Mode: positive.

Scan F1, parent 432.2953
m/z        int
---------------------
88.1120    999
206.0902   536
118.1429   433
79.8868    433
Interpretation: Best ion formula, uncertain: C22H42NO7+. This scan alone may not settle the call. Much of the strong signal is not assigned to this ion. The spectrum may be mixed. Elutes at 7.0 min. CE 30.

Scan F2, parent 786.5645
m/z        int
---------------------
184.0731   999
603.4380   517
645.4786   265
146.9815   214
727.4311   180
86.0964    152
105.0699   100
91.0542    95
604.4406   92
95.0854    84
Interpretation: Best ion formula, uncertain: C43H81NO9P+. The spectrum may be mixed. Elutes at 7.0 min. CE 30.
Annotated peaks: 86.0964: C5H12N+; 91.0542: C7H7+; 95.0854: C7H11+; 105.0699: C8H9+; 184.0731: C5H15NO4P+; 603.4380: C33H64O7P+

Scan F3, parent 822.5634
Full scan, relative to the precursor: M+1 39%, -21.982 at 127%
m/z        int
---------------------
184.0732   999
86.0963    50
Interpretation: Best ion formula, uncertain: C44H82NNaO9P+. Another ion of the same compound would help confirm this. Elutes at 7.0 min. CE 30.
Annotated peaks: 86.0963: C5H12N+

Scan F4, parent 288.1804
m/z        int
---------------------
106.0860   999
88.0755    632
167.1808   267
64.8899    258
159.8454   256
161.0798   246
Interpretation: Best ion formula, uncertain: C14H26NO5+. The spectrum may be mixed. Elutes at 7.0 min. CE 30.
Annotated peaks: 88.0755: C4H10NO+; 106.0860: C4H12NO2+; 161.0798: C7H13O4+

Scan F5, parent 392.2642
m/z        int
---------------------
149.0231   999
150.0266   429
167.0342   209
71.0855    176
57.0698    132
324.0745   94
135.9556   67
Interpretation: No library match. Formula: undetermined. Low-mass fragments fit 71.0855 C5H11+, 57.0698 C4H9+. The spectrum may be mixed. Elutes at 7.0 min. CE 30.

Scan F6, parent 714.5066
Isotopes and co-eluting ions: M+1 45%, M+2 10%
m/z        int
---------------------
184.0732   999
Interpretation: Best ion formula, uncertain: C39H73NO8P+. Elutes at 7.0 min. CE 30.
Annotated peaks: 184.0732: C5H15NO4P+

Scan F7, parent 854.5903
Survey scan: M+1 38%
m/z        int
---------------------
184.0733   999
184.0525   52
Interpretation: Probably PS 41:4, C47H84NO10P, as [M+H]+. This scan alone may not settle the call. Elutes at 7.0 min. CE 30.
Annotated peaks: 184.0733: C5H15NO4P+

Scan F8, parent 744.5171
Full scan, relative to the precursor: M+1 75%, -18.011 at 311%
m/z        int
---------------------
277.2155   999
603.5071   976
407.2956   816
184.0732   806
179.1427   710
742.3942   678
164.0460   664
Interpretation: Best ion formula, uncertain: C40H75NO9P+. Class: Glycerophospholipids. Elutes at 7.0 min. CE 30.
Annotated peaks: 164.0460: C5H11NO3P+; 179.1427: C12H19O+; 184.0732: C5H15NO4P+; 277.2155: C18H29O2+

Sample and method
Organism: Caenorhabditis elegans
Instrument: Thermo Orbitrap ID-X Tribrid
Sample metadata: medium: NGM plates with OP50, 51 mM NaCl; method: positive mode lipidomics, C18; material: whole worms (day 1 adults); genotype: wild type; time: day 1 adult; chromatography: Reversed phase; Thermo Accucore Vanquish C18+ UHPLC (100 x 2.1mm, 1.5um)
Title: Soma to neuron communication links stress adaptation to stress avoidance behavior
